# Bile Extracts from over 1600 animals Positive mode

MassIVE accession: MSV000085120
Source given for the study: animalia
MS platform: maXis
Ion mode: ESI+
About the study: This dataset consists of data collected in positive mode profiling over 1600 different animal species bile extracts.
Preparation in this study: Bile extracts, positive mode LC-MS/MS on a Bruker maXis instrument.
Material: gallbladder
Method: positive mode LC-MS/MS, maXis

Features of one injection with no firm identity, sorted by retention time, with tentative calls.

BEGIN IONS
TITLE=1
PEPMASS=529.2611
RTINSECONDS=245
96.0900 6
130.9997 5
208.0929 5
217.0202 8
258.0142 5
298.0760 5
335.2096 9
336.2126 5
351.2152 10
353.1352 7 C19H22NaO5+
353.2267 100 C22H34NaS+
354.2263 12
355.2180 6
417.1448 5
483.0036 5
492.2017 5
529.2686 11
END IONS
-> Tentative composition C28H42NaO6S+. Another ion of the same compound would help confirm this. (p = 0.88)

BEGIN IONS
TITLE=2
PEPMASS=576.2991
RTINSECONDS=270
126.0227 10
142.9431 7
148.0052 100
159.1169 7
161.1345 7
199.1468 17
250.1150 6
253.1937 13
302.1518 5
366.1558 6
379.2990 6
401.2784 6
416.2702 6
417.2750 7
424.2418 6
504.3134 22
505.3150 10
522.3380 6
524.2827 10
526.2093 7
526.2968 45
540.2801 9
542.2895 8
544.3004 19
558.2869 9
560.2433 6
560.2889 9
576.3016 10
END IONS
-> Low-mass fragments fit 159.1169 C12H15+. Candidate ion formulas, none certain: C31H46NO7S+, score 0.12. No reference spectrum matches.

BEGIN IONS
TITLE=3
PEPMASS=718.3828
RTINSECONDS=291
121.1036 6
126.0242 8
161.1367 6 C9H21S+
175.1516 14 C10H23S+
184.0800 13
189.1632 12 C14H21+
201.1642 18 C15H21+
203.1787 8 C15H23+
215.1803 15 C16H23+
216.1893 10
271.1957 7
276.1295 5
304.1539 8 C17H22NO4+
330.1693 6 C19H24NO4+
331.1798 7
344.1815 10
356.1863 16
372.2135 5
381.3015 13 C23H41O4+
396.2389 7
397.2416 7
410.2089 6
506.3284 100
507.1845 6 C22H35O11S+
507.3340 51
508.3202 10
540.3608 7
602.3122 8
END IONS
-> Likely formula C35H59NO12S ([M+H]+, ion C35H60NO12S+). This scan alone may not settle the call. (p = 0.75)

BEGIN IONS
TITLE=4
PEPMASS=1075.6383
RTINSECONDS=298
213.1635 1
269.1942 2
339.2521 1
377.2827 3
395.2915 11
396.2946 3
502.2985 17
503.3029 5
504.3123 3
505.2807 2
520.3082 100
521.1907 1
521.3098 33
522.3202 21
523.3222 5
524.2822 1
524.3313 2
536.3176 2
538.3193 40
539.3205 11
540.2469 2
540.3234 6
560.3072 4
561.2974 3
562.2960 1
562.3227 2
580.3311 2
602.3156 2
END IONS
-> Tentative composition C58H95N2O12S2+. Another ion of the same compound would help confirm this. Much of the strong signal is not assigned to this ion.

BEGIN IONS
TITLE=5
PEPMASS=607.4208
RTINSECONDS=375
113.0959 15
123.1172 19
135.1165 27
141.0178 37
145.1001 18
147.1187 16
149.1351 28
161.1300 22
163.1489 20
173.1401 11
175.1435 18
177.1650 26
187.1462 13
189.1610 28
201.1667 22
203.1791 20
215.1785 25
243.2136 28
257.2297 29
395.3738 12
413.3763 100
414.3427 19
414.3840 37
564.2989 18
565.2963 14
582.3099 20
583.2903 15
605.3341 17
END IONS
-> Tentative composition C35H59O8+.

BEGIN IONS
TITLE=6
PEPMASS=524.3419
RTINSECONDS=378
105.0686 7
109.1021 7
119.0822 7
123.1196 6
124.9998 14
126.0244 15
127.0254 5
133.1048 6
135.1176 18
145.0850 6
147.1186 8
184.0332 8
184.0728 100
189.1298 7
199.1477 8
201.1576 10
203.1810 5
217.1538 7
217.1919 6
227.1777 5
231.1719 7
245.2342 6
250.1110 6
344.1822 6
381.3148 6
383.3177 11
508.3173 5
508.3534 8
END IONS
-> Low-mass fragments fit 135.1176 C10H15+, 109.1021 C8H13+. No confident formula. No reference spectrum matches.

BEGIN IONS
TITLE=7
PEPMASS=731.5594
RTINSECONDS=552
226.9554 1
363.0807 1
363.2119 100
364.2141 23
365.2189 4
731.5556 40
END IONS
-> Candidate ion formulas, none certain: C41H80O8P+, score 0.25. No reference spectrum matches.
